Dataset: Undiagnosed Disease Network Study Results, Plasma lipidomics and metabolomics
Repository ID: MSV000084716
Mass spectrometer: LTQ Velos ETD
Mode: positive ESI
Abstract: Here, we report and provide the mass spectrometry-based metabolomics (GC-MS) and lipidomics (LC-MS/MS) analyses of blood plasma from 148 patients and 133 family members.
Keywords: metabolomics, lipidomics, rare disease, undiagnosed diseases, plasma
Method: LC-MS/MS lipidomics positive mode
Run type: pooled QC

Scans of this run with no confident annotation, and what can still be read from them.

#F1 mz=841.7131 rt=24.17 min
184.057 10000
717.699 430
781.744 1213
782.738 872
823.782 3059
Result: Tentative composition C49H98N2O6P+. This scan alone may not settle the call. Much of the strong signal is not assigned to this ion.

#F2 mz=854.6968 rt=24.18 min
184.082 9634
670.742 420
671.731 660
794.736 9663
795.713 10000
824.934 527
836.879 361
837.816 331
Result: Tentative composition C50H97NO7P+. This scan alone may not settle the call.

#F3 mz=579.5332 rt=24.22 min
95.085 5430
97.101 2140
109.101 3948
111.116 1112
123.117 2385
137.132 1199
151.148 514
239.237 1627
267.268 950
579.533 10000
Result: Tentative composition C37H71O4+.
Assigned peaks: 95.085 = C7H11+ | 97.101 = C7H13+ | 109.101 = C8H13+ | 111.116 = C8H15+ | 123.117 = C9H15+ | 137.132 = C10H17+ | 151.148 = C11H19+ | 239.237 = C16H31O+ | 267.268 = C18H35O+ | 579.533 = C37H71O4+ (precursor)

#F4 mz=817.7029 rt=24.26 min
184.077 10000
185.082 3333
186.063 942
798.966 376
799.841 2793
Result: Tentative composition C47H96N2O6P+. The selected precursor is its M+2 isotope peak.

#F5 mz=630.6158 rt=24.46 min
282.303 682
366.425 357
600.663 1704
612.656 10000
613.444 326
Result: Tentative composition C42H80NO2+. Another ion of the same compound would help confirm this. Much of the strong signal is not assigned to this ion.

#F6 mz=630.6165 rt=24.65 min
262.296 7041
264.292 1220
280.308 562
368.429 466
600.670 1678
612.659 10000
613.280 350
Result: The ion is C42H80NO2+. This scan alone may not settle the call. Much of the strong signal is not assigned to this ion.

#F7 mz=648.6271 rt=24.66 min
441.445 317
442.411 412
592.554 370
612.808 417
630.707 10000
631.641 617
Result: The ion is C42H82NO3+. This scan alone may not settle the call. Much of the strong signal is not assigned to this ion.

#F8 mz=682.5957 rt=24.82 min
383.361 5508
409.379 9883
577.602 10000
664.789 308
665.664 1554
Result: The ion is C41H80NO6+. This scan alone may not settle the call.

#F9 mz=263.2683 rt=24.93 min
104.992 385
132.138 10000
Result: Tentative composition C14H35N2O2+.
Assigned peaks: 132.138 = C7H18NO+

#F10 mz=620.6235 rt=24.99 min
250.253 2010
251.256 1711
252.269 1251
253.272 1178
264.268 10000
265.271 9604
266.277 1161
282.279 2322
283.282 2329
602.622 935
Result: Tentative composition C41H80NO2+. The selected precursor is its M+2 isotope peak.

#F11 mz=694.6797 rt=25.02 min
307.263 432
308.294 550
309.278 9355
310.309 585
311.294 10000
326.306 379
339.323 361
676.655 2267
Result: Candidate ion formulas, none certain: C43H88N3O3+ (score 0.47, explains 59%). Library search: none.

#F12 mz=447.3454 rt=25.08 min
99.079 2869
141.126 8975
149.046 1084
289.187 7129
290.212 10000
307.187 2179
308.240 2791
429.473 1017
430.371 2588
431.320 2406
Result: Tentative composition C28H47O4+. Much of the strong signal is not assigned to this ion.

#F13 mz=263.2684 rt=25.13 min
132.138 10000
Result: Tentative composition C14H35N2O2+.
Assigned peaks: 132.138 = C7H18NO+

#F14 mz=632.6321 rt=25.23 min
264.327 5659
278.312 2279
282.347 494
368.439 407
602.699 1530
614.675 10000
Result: The ion is C42H82NO2+. This scan alone may not settle the call. Much of the strong signal is not assigned to this ion.

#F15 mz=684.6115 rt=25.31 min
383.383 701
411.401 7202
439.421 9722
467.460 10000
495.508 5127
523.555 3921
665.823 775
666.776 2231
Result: The ion is C41H82NO6+. This scan alone may not settle the call.

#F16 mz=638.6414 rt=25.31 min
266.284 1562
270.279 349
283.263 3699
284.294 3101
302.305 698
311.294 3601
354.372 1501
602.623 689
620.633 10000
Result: Likely the lipid Cer 41:0;O2 (C41H83NO3, [M+H]+).
Assigned peaks: 266.284 = C18H36N+ | 283.263 = C18H35O2+ | 284.294 = C18H38NO+ | 302.305 = C18H40NO2+ | 311.294 = C20H39O2+ | 354.372 = C23H48NO+ | 602.623 = C41H80NO+ | 620.633 = C41H82NO2+

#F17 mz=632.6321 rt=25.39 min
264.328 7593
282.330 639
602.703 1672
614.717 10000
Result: Tentative composition C42H82NO2+. This scan alone may not settle the call. Much of the strong signal is not assigned to this ion.

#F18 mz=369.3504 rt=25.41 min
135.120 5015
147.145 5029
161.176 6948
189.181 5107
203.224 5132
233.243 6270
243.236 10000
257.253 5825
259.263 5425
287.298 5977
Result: Tentative composition C27H45+. This scan alone may not settle the call. Much of the strong signal is not assigned to this ion.

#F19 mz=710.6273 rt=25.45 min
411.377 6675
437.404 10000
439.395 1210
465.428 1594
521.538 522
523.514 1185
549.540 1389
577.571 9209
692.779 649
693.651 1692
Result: Tentative composition C43H84NO6+. This scan alone may not settle the call.

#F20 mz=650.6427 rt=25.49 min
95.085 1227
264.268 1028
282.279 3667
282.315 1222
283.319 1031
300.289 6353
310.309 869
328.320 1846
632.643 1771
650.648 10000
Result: Candidate ion formulas, none certain: C42H84NO3+ (score 0.78, explains 62%). Top candidate: [M+H]+ of C42H83NO3. Assuming C42H84NO3+: peaks explained: 328.320 C20H42NO2+, 310.309 C20H40NO+, 300.289 C18H38NO2+, 282.315 C19H40N+, 282.279 C18H36NO+, 264.268 C18H34N+, 95.085 C7H11+. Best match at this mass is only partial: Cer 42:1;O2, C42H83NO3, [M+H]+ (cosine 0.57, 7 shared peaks). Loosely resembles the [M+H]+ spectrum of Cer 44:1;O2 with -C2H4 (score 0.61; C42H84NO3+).

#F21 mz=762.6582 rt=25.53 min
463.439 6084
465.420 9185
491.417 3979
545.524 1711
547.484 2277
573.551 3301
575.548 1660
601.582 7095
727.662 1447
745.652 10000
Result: Tentative composition C47H88NO6+.

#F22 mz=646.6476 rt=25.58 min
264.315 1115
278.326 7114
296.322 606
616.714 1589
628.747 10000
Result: Reads as inorganic or metal-containing ion. This scan alone may not settle the call.

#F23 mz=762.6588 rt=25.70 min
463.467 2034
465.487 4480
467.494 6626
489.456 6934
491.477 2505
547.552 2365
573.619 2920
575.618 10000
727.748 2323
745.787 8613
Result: Tentative composition C47H88NO6+. This scan alone may not settle the call.

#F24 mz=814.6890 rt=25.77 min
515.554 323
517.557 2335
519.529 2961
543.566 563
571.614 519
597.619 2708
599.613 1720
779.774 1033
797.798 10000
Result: Tentative composition C51H92NO6+. Much of the strong signal is not assigned to this ion.

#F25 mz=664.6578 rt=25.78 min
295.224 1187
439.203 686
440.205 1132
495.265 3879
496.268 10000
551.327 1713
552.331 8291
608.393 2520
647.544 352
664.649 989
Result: Tentative composition C43H86NO3+. Much of the strong signal is not assigned to this ion.

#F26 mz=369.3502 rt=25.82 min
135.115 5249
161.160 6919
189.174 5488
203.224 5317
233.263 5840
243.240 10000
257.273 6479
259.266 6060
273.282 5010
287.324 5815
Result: Tentative composition C27H45+. This scan alone may not settle the call. Much of the strong signal is not assigned to this ion.

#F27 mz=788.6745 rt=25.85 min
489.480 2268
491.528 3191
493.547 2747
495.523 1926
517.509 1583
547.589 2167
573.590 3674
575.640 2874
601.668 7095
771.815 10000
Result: Tentative composition C49H90NO6+. This scan alone may not settle the call.

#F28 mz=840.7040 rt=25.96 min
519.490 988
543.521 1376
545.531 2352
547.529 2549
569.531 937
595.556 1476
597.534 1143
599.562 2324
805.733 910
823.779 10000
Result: The ion is C53H94NO6+. This scan alone may not settle the call.

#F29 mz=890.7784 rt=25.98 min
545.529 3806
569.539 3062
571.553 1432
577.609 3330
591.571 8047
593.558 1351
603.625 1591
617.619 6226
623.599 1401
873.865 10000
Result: Tentative composition C55H104NO7+. This scan alone may not settle the call.
Assigned peaks: 545.529 = C37H69O2+ | 591.571 = C39H75O3+ | 617.619 = C42H81O2+ | 623.599 = C43H77NO+•

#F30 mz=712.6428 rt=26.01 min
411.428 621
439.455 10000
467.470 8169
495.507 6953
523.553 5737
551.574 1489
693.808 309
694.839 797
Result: The ion is C43H86NO6+. This scan alone may not settle the call.

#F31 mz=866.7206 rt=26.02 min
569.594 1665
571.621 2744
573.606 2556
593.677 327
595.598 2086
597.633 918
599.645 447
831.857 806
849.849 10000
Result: Tentative composition C55H96NO6+. Much of the strong signal is not assigned to this ion.

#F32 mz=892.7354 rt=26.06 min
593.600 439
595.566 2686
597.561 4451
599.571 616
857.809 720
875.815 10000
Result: Tentative composition C57H98NO6+. Much of the strong signal is not assigned to this ion.

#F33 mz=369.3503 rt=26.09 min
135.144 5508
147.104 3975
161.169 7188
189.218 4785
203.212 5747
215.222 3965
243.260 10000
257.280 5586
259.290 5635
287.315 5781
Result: The ion is C27H45+. This scan alone may not settle the call. Much of the strong signal is not assigned to this ion.

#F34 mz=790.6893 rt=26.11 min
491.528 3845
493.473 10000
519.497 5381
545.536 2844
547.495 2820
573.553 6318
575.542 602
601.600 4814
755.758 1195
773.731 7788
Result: The ion is C49H92NO6+. This scan alone may not settle the call.
